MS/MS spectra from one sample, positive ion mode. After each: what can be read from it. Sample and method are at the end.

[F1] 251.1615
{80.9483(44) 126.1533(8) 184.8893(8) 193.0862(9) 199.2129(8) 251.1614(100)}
Ion formula probably C13H24NaO3+. This ion alone may not settle the call. Eluted at 3.2 min.

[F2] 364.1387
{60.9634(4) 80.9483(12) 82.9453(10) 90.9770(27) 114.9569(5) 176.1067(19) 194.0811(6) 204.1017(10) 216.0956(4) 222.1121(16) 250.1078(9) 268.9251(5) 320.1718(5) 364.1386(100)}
Ion formula C18H22NO7+; adduct and structure open. This ion alone may not settle the call. Eluted at 3.2 min.

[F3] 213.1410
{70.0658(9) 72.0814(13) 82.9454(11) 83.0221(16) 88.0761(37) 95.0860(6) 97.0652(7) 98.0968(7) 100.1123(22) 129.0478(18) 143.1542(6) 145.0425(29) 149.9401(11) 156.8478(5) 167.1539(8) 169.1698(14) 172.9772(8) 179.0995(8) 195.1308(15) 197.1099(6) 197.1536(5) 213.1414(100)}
Mass differences fit H2O to 195.1308. Small ions: 167.1539 C10H19N2+, 100.1123 C6H14N+, 98.0968 C6H12N+, 95.0860 C7H11+, 72.0814 C4H10N+, 70.0658 C4H8N+. Formula: undetermined. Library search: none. Eluted at 3.2 min.

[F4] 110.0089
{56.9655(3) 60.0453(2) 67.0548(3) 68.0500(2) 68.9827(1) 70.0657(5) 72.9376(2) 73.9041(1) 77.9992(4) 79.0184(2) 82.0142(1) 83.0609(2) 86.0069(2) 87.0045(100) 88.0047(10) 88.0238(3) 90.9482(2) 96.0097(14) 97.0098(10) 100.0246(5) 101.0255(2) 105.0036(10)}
Likely magnesium adduct ion: MgC3H4NO2+. Eluted at 3.3 min.

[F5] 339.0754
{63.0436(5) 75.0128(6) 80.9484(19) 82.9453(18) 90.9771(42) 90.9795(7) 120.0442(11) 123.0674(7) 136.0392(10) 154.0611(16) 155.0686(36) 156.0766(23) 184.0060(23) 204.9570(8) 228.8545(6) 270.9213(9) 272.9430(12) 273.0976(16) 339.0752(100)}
C13H15N4O5S+; most likely C13H14N4O5S as [M+H]+. No structure assigned. Class: Benzene and substituted derivatives. Eluted at 3.3 min.
Candidates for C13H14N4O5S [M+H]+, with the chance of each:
  COc1cc(NS(=O)(=O)c2ccc(NC=O)cc2)nc(OC)n1 (48%)
  COc1cc(OC)nc(NS(=O)(=O)c2ccc(NC=O)cc2)n1 (in silico) (7%)
  none of these (45%)
Peak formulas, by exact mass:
  m/z 63.0436 C2H7O2+
  m/z 120.0442 C7H6NO+
  m/z 123.0674 C5H7N4+
  m/z 136.0392 C7H6NO2+
  m/z 154.0611 C6H8N3O2+
  m/z 155.0686 C6H9N3O2+•
  m/z 156.0766 C6H10N3O2+
  m/z 184.0060 C7H6NO3S+
  m/z 273.0976 C13H13N4O3+
  m/z 339.0752 C13H15N4O5S+ (precursor)

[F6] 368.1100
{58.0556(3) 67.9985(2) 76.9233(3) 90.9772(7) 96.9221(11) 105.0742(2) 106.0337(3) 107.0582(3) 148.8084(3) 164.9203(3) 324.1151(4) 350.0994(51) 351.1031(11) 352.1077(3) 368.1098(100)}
C18H19NNaO6+; most likely C18H19NO6 as [M+Na]+. No structure assigned. Eluted at 3.3 min.
Peak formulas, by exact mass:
  m/z 350.0994 C18H17NNaO5+
  m/z 368.1098 C18H19NNaO6+ (precursor)

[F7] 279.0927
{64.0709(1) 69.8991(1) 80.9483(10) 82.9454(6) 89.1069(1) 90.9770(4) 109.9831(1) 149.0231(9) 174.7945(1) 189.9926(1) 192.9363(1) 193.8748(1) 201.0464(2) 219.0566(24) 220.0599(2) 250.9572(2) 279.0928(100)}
Ion formula C18H16OP+; adduct and structure open. A better scan would help confirm this. Eluted at 3.3 min.

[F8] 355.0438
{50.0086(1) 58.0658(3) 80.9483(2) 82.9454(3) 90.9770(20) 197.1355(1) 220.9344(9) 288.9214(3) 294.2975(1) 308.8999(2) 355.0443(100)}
Reads as inorganic or metal-containing ion. Eluted at 3.4 min.

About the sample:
Instrument: Q Exactive
Sample: run type: pooled QC
Project: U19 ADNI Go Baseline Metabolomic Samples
Keywords: plasma
